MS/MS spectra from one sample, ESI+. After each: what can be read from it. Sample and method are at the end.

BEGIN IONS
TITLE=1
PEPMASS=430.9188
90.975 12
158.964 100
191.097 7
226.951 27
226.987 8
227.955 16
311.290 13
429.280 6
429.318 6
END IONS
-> Reads as inorganic or metal-containing ion. (p = 0.80). RT = 45.1 min

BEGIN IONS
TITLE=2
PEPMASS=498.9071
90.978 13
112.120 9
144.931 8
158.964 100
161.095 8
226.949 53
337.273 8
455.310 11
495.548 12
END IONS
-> Reads as inorganic or metal-containing ion. (p = 0.80). RT = 45.1 min

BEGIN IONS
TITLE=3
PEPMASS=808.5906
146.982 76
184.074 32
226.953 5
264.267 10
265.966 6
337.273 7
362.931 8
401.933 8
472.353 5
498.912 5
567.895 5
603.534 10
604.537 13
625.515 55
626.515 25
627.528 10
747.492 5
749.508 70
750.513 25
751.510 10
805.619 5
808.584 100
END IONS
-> Tentative composition C44H84NNaO8P+. A better scan would help confirm this. (p = 0.79). RT = 45.1 min.
Peak assignments: m/z 808.584 C44H84NNaO8P+ (precursor); m/z 749.508 C41H75NaO8P+ loss of C3H9N

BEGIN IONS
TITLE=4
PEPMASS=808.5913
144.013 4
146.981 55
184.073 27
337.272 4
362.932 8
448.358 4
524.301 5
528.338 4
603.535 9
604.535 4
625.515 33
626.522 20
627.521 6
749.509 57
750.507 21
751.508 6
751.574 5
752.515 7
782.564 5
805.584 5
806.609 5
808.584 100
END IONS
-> Tentative composition C44H84NNaO8P+. A better scan would help confirm this. (p = 0.86). RT = 45.1 min.
Peak assignments: m/z 808.584 C44H84NNaO8P+ (precursor); m/z 752.515 C40H76NNaO8P+ loss of C4H8; m/z 750.507 C40H74NNaO8P+ loss of C4H10; m/z 749.509 C41H75NaO8P+ loss of C3H9N; m/z 146.981 C2H5NaO4P+

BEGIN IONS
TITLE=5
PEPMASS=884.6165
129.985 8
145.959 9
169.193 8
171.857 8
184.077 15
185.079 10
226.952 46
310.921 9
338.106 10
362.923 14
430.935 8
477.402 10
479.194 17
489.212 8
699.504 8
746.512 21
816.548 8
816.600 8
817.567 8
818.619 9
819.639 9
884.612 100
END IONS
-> Tentative composition C52H87NO8P+. RT = 45.1 min

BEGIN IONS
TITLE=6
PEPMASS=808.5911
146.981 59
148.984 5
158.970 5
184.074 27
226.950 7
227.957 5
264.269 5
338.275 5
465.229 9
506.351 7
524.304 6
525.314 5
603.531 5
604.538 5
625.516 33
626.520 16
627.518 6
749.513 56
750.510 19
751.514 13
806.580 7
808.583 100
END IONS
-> Composition C44H84NNaO8P+; not identified further. Likely class: Glycerophospholipids. (p = 0.95). RT = 45.2 min.
Peak assignments: m/z 808.583 C44H84NNaO8P+ (precursor); m/z 751.514 C41H77NaO8P+ loss of C3H7N; m/z 750.510 C40H74NNaO8P+ loss of C4H10; m/z 749.513 C41H75NaO8P+ loss of C3H9N; m/z 524.304 C26H48NNaO6P+; m/z 264.269 C18H34N+; m/z 146.981 C2H5NaO4P+

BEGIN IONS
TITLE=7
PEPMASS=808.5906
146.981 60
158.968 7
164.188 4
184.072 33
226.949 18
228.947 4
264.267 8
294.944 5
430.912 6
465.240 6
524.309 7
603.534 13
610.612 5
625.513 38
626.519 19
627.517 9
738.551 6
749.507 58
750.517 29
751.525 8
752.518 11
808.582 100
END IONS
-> Tentatively the lipid PC 36:2 (C44H84NO8P, [M+Na]+). (p = 0.58). RT = 45.2 min.
Peak assignments: m/z 808.582 C44H84NNaO8P+ (precursor); m/z 752.518 C40H76NNaO8P+ loss of C4H8; m/z 751.525 C41H77NaO8P+ loss of C3H7N; m/z 749.507 C41H75NaO8P+ loss of C3H9N; m/z 610.612 C39H80NO3+ loss of C5H4NaO5P; m/z 524.309 C26H48NNaO6P+; m/z 146.981 C2H5NaO4P+

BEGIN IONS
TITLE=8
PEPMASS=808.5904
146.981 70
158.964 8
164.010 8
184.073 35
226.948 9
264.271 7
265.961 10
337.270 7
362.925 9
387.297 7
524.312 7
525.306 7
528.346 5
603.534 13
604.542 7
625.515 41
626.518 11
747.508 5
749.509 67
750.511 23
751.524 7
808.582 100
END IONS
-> Composition C44H84NNaO8P+; not identified further. Likely class: Glycerophospholipids. (p = 0.95). RT = 45.2 min.
Peak assignments: m/z 808.582 C44H84NNaO8P+ (precursor); m/z 751.524 C41H77NaO8P+ loss of C3H7N; m/z 749.509 C41H75NaO8P+ loss of C3H9N; m/z 146.981 C2H5NaO4P+

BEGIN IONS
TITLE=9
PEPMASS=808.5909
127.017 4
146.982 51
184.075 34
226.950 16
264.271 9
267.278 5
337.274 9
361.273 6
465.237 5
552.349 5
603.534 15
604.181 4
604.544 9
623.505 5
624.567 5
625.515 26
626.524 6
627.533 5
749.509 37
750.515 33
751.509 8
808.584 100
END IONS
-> Tentatively the lipid PC 38:5 (C46H82NO8P, [M+H]+). (p = 0.65). RT = 45.3 min.
Peak assignments: m/z 808.584 C46H83NO8P+ (precursor); m/z 749.509 C43H74O8P+ loss of C3H9N; m/z 627.533 C41H71O4+ loss of C5H12NO4P; m/z 603.534 C39H71O4+; m/z 465.237 C25H38O6P+; m/z 361.273 C23H37O3+; m/z 337.274 C21H37O3+; m/z 146.982 C4H4O4P+

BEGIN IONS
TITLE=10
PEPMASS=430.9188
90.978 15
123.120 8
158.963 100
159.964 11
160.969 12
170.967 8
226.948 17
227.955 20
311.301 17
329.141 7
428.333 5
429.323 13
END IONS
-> Reads as inorganic or metal-containing ion. (p = 0.80). RT = 45.3 min

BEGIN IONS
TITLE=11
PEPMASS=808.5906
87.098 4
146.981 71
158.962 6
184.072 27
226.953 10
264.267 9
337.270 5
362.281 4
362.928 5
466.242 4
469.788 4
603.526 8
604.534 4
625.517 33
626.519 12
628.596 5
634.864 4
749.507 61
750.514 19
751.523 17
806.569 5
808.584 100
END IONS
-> Tentatively the lipid PC 36:2 (C44H84NO8P, [M+Na]+). (p = 0.58). RT = 45.3 min.
Peak assignments: m/z 808.584 C44H84NNaO8P+ (precursor); m/z 751.523 C41H77NaO8P+ loss of C3H7N; m/z 749.507 C41H75NaO8P+ loss of C3H9N; m/z 146.981 C2H5NaO4P+

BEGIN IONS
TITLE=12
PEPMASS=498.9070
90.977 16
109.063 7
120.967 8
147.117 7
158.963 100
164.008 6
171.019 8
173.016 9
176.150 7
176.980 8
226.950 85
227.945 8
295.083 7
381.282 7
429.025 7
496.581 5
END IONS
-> Reads as inorganic or metal-containing ion. (p = 0.80). RT = 45.3 min

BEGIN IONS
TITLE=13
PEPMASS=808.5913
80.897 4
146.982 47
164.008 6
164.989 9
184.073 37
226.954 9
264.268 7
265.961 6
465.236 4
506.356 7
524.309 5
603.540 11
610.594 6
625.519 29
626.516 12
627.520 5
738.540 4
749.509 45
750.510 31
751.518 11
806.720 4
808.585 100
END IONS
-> Probably PC 38:5, C46H82NO8P, as [M+H]+. (p = 0.75). RT = 45.4 min.
Peak assignments: m/z 808.585 C46H83NO8P+ (precursor); m/z 751.518 C43H76O8P+ loss of C3H7N; m/z 750.510 C42H73NO8P+ loss of C4H10; m/z 749.509 C43H74O8P+ loss of C3H9N; m/z 738.540 C42H77NO7P+ loss of C4H6O; m/z 610.594 C42H76NO+ loss of C4H7O7P; m/z 524.309 C28H47NO6P+; m/z 506.356 C26H53NO6P+; m/z 465.236 C25H38O6P+; m/z 264.268 C18H34N+; m/z 184.073 C5H15NO4P+; m/z 146.982 C4H4O4P+

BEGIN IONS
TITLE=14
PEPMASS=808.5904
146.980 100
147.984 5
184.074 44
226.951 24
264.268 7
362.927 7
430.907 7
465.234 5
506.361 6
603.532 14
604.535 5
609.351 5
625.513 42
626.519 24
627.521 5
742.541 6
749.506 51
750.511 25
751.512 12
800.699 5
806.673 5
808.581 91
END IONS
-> Composition C44H84NNaO8P+; not identified further. Likely class: Glycerophospholipids. (p = 0.95). RT = 45.4 min.
Peak assignments: m/z 808.581 C44H84NNaO8P+ (precursor); m/z 749.506 C41H75NaO8P+ loss of C3H9N; m/z 609.351 C31H55NaO8P+ loss of C13H29N; m/z 465.234 C23H39NaO6P+; m/z 146.980 C2H5NaO4P+

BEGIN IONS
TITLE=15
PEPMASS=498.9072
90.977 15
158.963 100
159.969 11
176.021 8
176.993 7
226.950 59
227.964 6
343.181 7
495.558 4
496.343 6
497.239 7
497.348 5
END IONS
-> Reads as inorganic or metal-containing ion. (p = 0.80). RT = 45.4 min

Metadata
Species: Homo sapiens
Acquired on: maXis
This injection: method: maXis instrument, HPLC; clinical group: cystic fibrosis; material: sputum
Title: CF sputum HPLC CF v non-CF maxis
